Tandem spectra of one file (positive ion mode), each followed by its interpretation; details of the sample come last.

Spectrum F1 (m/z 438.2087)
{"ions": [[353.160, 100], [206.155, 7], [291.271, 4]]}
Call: Formula candidates: C20H33NNaO8+ (score 0.09, explains 71%). Observed at 24.6 min. Collision energy 35.

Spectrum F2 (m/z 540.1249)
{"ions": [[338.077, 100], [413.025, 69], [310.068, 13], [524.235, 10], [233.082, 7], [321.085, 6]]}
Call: Formula candidates: C25H22N3O11+ (score 0.18, explains 90%). Observed at 23.5 min. Collision energy 35.

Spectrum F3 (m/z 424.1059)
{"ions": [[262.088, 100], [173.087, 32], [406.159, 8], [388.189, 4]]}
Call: Formula candidates: C19H22NO8S+ (score 0.24, explains 68%). Observed at 25.6 min. Collision energy 35.

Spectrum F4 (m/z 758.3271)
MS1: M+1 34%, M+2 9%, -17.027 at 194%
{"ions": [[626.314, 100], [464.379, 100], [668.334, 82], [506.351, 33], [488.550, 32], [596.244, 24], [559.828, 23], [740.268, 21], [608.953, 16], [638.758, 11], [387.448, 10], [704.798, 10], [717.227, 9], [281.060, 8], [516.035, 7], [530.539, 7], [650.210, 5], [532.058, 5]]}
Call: Formula candidates: C32H58NO15P2+ (score 0.34, explains 51%). Observed at 23.8 min. Collision energy 35.

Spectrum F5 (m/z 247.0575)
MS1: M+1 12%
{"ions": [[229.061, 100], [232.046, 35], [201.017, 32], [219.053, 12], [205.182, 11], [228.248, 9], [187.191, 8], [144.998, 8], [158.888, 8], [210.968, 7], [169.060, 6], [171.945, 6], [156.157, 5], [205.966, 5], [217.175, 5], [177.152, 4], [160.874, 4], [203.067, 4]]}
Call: Neutral losses: C2H6O to 201.017. Observed at 19.6 min. Collision energy 35.

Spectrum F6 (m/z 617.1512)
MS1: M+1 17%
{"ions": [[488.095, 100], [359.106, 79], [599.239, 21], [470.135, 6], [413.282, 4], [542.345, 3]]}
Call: Formula candidates: C29H29O15+ (score 0.54, explains 68%). Top candidate: [M+H]+ of C29H28O15. Observed at 20.9 min. Collision energy 35.

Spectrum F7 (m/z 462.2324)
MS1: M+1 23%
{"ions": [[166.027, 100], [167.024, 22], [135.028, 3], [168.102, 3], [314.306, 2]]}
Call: Not annotated. Observed at 29.0 min. Collision energy 35.

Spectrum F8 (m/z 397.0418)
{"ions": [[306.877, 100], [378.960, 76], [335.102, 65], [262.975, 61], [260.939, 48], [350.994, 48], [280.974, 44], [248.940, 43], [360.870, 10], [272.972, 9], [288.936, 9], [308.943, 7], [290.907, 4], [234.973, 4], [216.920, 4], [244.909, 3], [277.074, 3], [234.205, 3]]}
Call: Likely inorganic or metal-containing ion. Observed at 17.1 min. Collision energy 35.

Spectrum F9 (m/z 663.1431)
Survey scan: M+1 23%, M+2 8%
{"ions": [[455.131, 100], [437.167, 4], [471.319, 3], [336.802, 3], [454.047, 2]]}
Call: Formula candidates: C25H32N2O17P+ (score 0.09, explains 67%). Observed at 15.6 min. Collision energy 35.

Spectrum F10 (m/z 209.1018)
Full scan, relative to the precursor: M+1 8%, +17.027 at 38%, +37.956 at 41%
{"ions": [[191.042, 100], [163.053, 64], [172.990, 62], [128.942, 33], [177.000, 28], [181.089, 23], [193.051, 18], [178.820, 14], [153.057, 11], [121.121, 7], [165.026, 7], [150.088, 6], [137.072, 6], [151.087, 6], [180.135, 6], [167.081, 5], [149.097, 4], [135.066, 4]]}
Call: Unknown. Observed at 15.1 min. Collision energy 35.

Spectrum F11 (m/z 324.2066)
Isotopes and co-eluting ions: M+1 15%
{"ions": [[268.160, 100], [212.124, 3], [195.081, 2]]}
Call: Tentative composition C20H26N3O+. A better scan would help confirm this. Much of the strong signal is not assigned to this ion. Observed at 23.7 min. Collision energy 35.

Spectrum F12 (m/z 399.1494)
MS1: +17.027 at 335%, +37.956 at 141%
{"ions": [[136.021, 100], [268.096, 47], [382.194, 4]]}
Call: Formula candidates: C20H23N4O3S+ (score 0.11, explains 77%). Observed at 25.5 min. Collision energy 35.

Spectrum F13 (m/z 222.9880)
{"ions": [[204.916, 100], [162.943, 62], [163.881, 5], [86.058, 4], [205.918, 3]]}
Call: Likely inorganic or metal-containing ion. Observed at 11.8 min. Collision energy 35.

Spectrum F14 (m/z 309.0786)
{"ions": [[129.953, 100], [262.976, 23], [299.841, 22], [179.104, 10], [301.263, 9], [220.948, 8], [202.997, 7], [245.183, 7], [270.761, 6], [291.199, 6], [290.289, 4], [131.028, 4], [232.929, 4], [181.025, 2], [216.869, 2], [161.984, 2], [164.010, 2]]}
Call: Likely multiply charged ion. Another ion of the same compound would help confirm this. Observed at 20.7 min. Collision energy 35.

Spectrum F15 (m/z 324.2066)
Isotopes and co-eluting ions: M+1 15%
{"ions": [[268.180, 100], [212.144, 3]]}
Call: Tentative composition C20H26N3O+. Observed at 18.3 min. Collision energy 35.

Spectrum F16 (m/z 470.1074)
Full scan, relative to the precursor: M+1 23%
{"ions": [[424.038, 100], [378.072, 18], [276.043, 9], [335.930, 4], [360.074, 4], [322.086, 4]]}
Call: Unknown. Observed at 21.6 min. Collision energy 35.

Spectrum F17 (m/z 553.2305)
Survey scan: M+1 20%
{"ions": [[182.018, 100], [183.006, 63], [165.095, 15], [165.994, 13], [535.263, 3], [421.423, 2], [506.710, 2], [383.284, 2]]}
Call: Unassigned. Observed at 24.0 min. Collision energy 35.

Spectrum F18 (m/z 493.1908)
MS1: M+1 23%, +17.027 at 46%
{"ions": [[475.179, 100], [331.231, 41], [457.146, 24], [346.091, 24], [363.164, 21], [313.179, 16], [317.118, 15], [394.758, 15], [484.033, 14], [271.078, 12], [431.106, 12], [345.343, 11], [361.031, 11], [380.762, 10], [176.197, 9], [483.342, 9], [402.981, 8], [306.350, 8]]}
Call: Formula candidates: C26H29N4O4S+ (score 0.09, explains 56%). Observed at 29.6 min. Collision energy 35.

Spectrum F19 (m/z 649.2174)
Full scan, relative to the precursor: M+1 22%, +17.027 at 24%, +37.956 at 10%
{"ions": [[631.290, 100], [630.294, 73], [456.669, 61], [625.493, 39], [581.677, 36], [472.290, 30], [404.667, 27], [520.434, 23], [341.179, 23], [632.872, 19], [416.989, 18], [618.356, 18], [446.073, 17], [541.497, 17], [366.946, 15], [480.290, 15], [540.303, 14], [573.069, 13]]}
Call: Tentative composition C24H41O20+. A better scan would help confirm this. Much of the strong signal is not assigned to this ion. Observed at 24.7 min. Collision energy 35.

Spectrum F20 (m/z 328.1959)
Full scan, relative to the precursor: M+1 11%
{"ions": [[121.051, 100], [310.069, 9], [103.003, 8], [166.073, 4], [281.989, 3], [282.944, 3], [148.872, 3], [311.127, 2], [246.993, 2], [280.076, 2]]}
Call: Not annotated. Observed at 26.6 min. Collision energy 35.

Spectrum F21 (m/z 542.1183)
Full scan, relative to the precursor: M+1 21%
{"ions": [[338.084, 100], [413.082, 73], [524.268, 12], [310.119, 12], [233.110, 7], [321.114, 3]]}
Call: Formula candidates: C18H29N3O12PS+ (score 0.26, explains 89%). Observed at 23.5 min. Collision energy 35.

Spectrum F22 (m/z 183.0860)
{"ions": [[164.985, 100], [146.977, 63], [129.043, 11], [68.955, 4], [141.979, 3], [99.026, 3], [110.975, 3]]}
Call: Tentative composition C6H15O6+. A better scan would help confirm this. Much of the strong signal is not assigned to this ion. Observed at 26.1 min. Collision energy 35.

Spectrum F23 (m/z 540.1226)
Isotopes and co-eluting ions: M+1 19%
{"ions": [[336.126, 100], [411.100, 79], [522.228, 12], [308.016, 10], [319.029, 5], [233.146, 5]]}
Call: Formula candidates: C18H27N3O14P+ (score 0.15, explains 82%). Observed at 24.8 min. Collision energy 35.

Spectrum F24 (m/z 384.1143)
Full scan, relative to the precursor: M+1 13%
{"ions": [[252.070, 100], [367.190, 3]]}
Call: [M+H]+ of C14H17N5O8; best candidate, uncertain: S-N6-succinyladenosine, O=C(O)CC(Nc1ncnc2c1ncn2C1OC(CO)C(O)C1O)C(=O)O. Observed at 29.4 min. Collision energy 35.
Chance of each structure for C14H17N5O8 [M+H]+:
  S-N6-succinyladenosine, O=C(O)CC(Nc1ncnc2c1ncn2C1OC(CO)C(O)C1O)C(=O)O 0.62
  other 0.38

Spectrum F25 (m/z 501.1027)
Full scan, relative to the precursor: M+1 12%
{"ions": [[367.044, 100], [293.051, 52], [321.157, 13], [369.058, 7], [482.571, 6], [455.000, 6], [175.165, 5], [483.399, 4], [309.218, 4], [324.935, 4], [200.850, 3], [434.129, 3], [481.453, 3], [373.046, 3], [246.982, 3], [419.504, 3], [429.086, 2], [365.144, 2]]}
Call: Formula candidates: C16H27N2O12P2+ (score 0.42, explains 63%). Observed at 16.8 min. Collision energy 35.

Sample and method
Listed for the study as a whole: Petroselinum crispum, blank sample
MS platform: LTQ-FT (Thermo Fisher Scientific)
Sample: cultivar: Paramount; tissue: shoot; organism: Petroselinum crispum; treatment: cultivation shelf grown, 34S labeled
Title: LC-MS analysis of parsley
